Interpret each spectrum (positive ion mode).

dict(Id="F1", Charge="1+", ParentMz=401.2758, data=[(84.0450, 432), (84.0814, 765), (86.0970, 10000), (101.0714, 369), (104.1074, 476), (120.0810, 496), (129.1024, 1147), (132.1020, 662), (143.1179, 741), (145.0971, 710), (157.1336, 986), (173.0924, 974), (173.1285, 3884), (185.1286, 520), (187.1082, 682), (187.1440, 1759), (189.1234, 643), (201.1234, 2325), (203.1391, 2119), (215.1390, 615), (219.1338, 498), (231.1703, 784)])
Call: Ion C19H37N4O5+, likely [M+H]+ of C19H36N4O5; structure open. This scan alone may not settle the call. Observed at 3.5 min.
Peak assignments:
- m/z 84.0450 C4H6NO+
- m/z 84.0814 C5H10N+
- m/z 86.0970 C5H12N+
- m/z 104.1074 C5H14NO+
- m/z 120.0810 C8H10N+
- m/z 129.1024 C6H13N2O+
- m/z 132.1020 C6H14NO2+
- m/z 143.1179 C7H15N2O+
- m/z 145.0971 C6H13N2O2+
- m/z 157.1336 C8H17N2O+
- m/z 173.0924 C7H13N2O3+
- m/z 173.1285 C8H17N2O2+
- m/z 185.1286 C9H17N2O2+
- m/z 187.1082 C8H15N2O3+
- m/z 187.1440 C9H19N2O2+
- m/z 189.1234 C8H17N2O3+
- m/z 201.1234 C9H17N2O3+
- m/z 203.1391 C9H19N2O3+
- m/z 215.1390 C10H19N2O3+
- m/z 219.1338 C9H19N2O4+
- m/z 231.1703 C11H23N2O3+

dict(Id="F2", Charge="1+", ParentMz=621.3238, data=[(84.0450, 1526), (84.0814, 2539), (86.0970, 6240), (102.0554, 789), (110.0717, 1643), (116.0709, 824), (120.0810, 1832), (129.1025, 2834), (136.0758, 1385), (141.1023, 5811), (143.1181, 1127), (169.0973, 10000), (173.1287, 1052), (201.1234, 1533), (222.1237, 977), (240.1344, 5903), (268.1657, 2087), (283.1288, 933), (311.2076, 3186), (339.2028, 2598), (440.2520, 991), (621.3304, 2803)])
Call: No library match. No confident formula. Small ions: 173.1287 C8H17N2O2+, 169.0973 C8H13N2O2+, 143.1181 C7H15N2O+, 141.1023 C7H13N2O+, 136.0758 C8H10NO+, 129.1025 C6H13N2O+, 120.0810 C8H10N+, 116.0709 C5H10NO2+, 110.0717 C5H8N3+, 102.0554 C4H8NO2+, 86.0970 C5H12N+, 84.0814 C5H10N+. Often a marker: 120.0810 (phenylalanine immonium), 110.0717 (histidine immonium), 86.0970 (leucine or isoleucine immonium); isomers are possible. Observed at 3.5 min.

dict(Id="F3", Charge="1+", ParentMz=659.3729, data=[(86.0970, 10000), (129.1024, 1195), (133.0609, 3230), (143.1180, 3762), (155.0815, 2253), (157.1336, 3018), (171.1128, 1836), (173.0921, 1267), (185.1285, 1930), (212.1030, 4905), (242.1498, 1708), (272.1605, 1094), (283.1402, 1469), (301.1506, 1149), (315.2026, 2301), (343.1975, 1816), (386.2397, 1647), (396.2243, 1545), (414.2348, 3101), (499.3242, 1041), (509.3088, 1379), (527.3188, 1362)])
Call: Best ion formula, uncertain: C28H51N8O10+. Observed at 3.5 min.
Peak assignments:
- m/z 86.0970 C5H12N+
- m/z 129.1024 C6H13N2O+
- m/z 133.0609 C4H9N2O3+
- m/z 143.1180 C7H15N2O+
- m/z 155.0815 C7H11N2O2+
- m/z 157.1336 C8H17N2O+
- m/z 171.1128 C8H15N2O2+
- m/z 173.0921 C7H13N2O3+
- m/z 185.1285 C9H17N2O2+
- m/z 212.1030 C9H14N3O3+
- m/z 242.1498 C11H20N3O3+
- m/z 272.1605 C12H22N3O4+
- m/z 315.2026 C14H27N4O4+
- m/z 527.3188 C24H43N6O7+

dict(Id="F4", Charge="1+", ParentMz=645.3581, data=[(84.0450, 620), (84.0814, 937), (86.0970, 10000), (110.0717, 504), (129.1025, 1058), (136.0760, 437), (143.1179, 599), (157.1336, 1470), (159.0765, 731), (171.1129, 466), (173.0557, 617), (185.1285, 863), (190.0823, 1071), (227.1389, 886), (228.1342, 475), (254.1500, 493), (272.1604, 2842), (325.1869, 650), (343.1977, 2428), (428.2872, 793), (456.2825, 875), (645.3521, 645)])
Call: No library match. Candidate ion formulas, none certain: C30H50N6NaO8+ 0.09. Small ions: 173.0557 C6H9N2O4+, 159.0765 C6H11N2O3+, 157.1336 C8H17N2O+, 143.1179 C7H15N2O+, 129.1025 C6H13N2O+, 110.0717 C5H8N3+, 86.0970 C5H12N+, 84.0814 C5H10N+, 84.0450 C4H6NO+. Often a marker: 86.0970 (leucine or isoleucine immonium); isomers are possible. Observed at 3.6 min.

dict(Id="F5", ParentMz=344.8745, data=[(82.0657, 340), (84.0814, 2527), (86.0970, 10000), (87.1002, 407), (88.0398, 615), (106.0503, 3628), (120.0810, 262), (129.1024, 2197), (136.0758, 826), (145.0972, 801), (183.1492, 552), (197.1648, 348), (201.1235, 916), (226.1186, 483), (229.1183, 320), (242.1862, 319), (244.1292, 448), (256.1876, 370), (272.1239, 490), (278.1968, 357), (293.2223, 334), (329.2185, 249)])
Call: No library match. No confident formula. Small ions: 136.0758 C8H10NO+, 129.1024 C6H13N2O+, 106.0503 C3H8NO3+, 88.0398 C3H6NO2+, 86.0970 C5H12N+, 84.0814 C5H10N+. Often a marker: 86.0970 (leucine or isoleucine immonium), 84.0814 (lysine or pipecolate immonium); isomers are possible. Observed at 3.7 min.

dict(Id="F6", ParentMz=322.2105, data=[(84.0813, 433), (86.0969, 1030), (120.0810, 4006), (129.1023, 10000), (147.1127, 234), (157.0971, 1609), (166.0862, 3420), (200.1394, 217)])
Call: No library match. No confident formula. Small ions: 157.0971 C7H13N2O2+, 129.1023 C6H13N2O+, 120.0810 C8H10N+, 86.0969 C5H12N+. Often a marker: 120.0810 (phenylalanine immonium); isomers are possible. Observed at 3.8 min.

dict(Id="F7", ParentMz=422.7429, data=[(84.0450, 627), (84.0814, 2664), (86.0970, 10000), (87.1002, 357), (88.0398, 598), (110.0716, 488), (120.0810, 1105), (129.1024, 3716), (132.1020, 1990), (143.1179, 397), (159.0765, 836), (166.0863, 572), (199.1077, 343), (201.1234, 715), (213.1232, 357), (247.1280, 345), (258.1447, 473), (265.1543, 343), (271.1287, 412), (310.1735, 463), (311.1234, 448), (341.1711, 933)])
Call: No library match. No confident formula. Small ions: 159.0765 C6H11N2O3+, 132.1020 C6H14NO2+, 129.1024 C6H13N2O+, 120.0810 C8H10N+, 88.0398 C3H6NO2+, 86.0970 C5H12N+, 84.0814 C5H10N+, 84.0450 C4H6NO+. Often a marker: 86.0970 (leucine or isoleucine immonium), 84.0814 (lysine or pipecolate immonium); isomers are possible. Observed at 4.0 min.

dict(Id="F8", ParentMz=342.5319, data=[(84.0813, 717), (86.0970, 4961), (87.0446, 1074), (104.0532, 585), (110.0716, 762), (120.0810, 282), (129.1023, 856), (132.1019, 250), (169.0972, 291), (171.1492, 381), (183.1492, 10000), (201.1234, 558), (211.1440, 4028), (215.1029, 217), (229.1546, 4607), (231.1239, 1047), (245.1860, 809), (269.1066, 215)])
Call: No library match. No confident formula. Small ions: 129.1023 C6H13N2O+, 110.0716 C5H8N3+, 87.0446 C4H7O2+, 86.0970 C5H12N+, 84.0813 C5H10N+. Often a marker: 86.0970 (leucine or isoleucine immonium); isomers are possible. Observed at 4.1 min.

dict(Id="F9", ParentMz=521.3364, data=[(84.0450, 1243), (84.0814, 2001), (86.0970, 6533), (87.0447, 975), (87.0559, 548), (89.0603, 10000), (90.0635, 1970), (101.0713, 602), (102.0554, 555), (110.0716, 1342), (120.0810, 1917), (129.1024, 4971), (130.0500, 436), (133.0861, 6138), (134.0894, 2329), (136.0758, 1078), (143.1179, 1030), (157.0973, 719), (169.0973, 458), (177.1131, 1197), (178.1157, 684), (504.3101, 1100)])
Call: Composition C22H50NO12+; not identified further. Likely class: Organooxygen compounds. What was isolated is the M+1 isotope of that ion. Observed at 4.2 min.

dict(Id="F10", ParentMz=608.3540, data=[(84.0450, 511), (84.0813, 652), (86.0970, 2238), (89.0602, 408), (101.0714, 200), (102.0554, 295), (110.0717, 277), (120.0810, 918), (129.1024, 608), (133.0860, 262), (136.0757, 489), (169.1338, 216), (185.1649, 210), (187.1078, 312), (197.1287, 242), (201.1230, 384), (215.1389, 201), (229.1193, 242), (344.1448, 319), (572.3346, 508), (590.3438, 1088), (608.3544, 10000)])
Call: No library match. Candidate ion formulas, none certain: C31H50N3O9+ 0.74. The first would be C31H49N3O9 as [M+H]+. Under C31H50N3O9+: assigned ions: 590.3438 C31H48N3O8+, 572.3346 C31H46N3O7+, 229.1193 C10H17N2O4+, 215.1389 C10H19N2O3+, 201.1230 C9H17N2O3+, 197.1287 C10H17N2O2+, 187.1078 C8H15N2O3+, 185.1649 C10H21N2O+, 169.1338 C9H17N2O+, 136.0757 C8H10NO+, 129.1024 C6H13N2O+, 120.0810 C8H10N+, 110.0717 C5H8N3+, 102.0554 C4H8NO2+, 101.0714 C4H9N2O+, 86.0970 C5H12N+, 84.0813 C5H10N+, 84.0450 C4H6NO+. Neutral losses: H2O to 590.3438, 2 H2O to 572.3346. Observed at 4.4 min.

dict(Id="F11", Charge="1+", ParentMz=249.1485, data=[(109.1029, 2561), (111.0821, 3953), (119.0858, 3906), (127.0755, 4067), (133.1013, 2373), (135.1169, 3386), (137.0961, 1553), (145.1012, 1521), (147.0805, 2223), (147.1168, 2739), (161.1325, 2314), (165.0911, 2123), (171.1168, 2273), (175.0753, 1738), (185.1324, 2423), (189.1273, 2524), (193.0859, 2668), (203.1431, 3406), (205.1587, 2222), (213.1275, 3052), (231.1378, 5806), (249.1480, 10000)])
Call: Ion C15H21O3+, likely [M+H]+ of C15H20O3; structure open. Likely class: Prenol lipids. Observed at 4.7 min.
Peak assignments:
- m/z 119.0858 C9H11+
- m/z 127.0755 C7H11O2+
- m/z 133.1013 C10H13+
- m/z 135.1169 C10H15+
- m/z 137.0961 C9H13O+
- m/z 145.1012 C11H13+
- m/z 147.0805 C10H11O+
- m/z 147.1168 C11H15+
- m/z 161.1325 C12H17+ (loss of C3H4O3)
- m/z 165.0911 C10H13O2+ (loss of C5H8O)
- m/z 171.1168 C13H15+ (loss of C2H6O3)
- m/z 175.0753 C11H11O2+ (loss of C4H10O)
- m/z 185.1324 C14H17+ (loss of CH2O2 + H2O)
- m/z 189.1273 C13H17O+ (loss of C2H4O2)
- m/z 193.0859 C11H13O3+ (loss of C4H8)
- m/z 203.1431 C14H19O+ (loss of CH2O2)
- m/z 205.1587 C14H21O+ (loss of CO2)
- m/z 213.1275 C15H17O+ (loss of 2 H2O)
- m/z 231.1378 C15H19O2+ (loss of H2O)
- m/z 249.1480 C15H21O3+ precursor

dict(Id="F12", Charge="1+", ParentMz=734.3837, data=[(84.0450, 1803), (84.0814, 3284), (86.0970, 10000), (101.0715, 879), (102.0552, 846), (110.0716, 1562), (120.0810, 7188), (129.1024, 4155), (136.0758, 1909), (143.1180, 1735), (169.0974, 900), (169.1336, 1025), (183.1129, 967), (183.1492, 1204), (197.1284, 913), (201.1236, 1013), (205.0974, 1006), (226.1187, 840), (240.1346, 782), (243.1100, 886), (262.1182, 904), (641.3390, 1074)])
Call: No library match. No confident formula. Small ions: 169.1336 C9H17N2O+, 169.0974 C8H13N2O2+, 143.1180 C7H15N2O+, 136.0758 C8H10NO+, 129.1024 C6H13N2O+, 120.0810 C8H10N+, 110.0716 C5H8N3+, 102.0552 C4H8NO2+, 101.0715 C4H9N2O+, 86.0970 C5H12N+, 84.0814 C5H10N+, 84.0450 C4H6NO+. Often a marker: 136.0758 (tyrosine immonium), 120.0810 (phenylalanine immonium), 110.0716 (histidine immonium); isomers are possible. Observed at 4.9 min.

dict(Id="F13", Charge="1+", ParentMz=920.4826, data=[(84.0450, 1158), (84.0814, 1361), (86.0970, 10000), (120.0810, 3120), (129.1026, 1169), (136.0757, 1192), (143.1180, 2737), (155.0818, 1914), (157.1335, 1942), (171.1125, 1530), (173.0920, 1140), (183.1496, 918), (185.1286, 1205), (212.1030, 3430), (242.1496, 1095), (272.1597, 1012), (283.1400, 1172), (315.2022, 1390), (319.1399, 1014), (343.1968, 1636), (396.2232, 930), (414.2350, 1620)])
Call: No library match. No confident formula. Small ions: 173.0920 C7H13N2O3+, 157.1335 C8H17N2O+, 155.0818 C7H11N2O2+, 143.1180 C7H15N2O+, 136.0757 C8H10NO+, 129.1026 C6H13N2O+, 120.0810 C8H10N+, 86.0970 C5H12N+, 84.0450 C4H6NO+. Often a marker: 120.0810 (phenylalanine immonium), 86.0970 (leucine or isoleucine immonium); isomers are possible. Observed at 4.9 min.

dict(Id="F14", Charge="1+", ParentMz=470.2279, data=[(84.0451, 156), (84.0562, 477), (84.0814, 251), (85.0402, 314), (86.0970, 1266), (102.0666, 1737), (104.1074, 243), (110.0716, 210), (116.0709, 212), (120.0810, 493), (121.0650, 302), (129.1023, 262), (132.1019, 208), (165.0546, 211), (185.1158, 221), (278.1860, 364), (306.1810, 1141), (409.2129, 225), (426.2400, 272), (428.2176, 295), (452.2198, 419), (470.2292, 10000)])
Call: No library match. Candidate ion formulas, none certain: C25H32N3O6+ 0.74. The first would be C25H31N3O6 as [M+H]+. Under C25H32N3O6+: main product ions: 452.2198 C25H30N3O5+, 428.2176 C23H30N3O5+, 426.2400 C24H32N3O4+, 409.2129 C24H29N2O4+, 306.1810 C16H24N3O3+, 278.1860 C15H24N3O2+, 165.0546 C9H9O3+, 132.1019 C6H14NO2+, 129.1023 C6H13N2O+, 121.0650 C8H9O+, 120.0810 C8H10N+, 116.0709 C5H10NO2+, 110.0716 C5H8N3+, 104.1074 C5H14NO+, 102.0666 C3H8N3O+, 86.0970 C5H12N+, 85.0402 C3H5N2O+, 84.0814 C5H10N+, 84.0562 C3H6N3+, 84.0451 C4H6NO+. Neutral losses: C2H2O to 428.2176, CO2 to 426.2400. Observed at 5.2 min.

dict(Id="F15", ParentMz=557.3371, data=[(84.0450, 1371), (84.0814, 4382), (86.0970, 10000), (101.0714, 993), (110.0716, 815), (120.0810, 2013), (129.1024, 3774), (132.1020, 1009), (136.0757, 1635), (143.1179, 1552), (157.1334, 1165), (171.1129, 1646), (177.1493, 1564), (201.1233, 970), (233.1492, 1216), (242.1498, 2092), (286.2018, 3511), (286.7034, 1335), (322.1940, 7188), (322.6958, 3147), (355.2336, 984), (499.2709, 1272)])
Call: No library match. Candidate ion formulas, none certain: C35H45N2O4+ 0.37. Small ions: 171.1129 C8H15N2O2+, 157.1334 C8H17N2O+, 143.1179 C7H15N2O+, 136.0757 C8H10NO+, 132.1020 C6H14NO2+, 129.1024 C6H13N2O+, 120.0810 C8H10N+, 110.0716 C5H8N3+, 101.0714 C4H9N2O+, 86.0970 C5H12N+, 84.0814 C5H10N+, 84.0450 C4H6NO+. Often a marker: 136.0757 (tyrosine immonium), 120.0810 (phenylalanine immonium), 86.0970 (leucine or isoleucine immonium); isomers are possible. Observed at 5.2 min.

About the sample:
Study organism: Lingulodinium
MS platform: Q Exactive
Method: positive mode
Material: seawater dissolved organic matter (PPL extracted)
Setting: coastal pier, red tide bloom
Data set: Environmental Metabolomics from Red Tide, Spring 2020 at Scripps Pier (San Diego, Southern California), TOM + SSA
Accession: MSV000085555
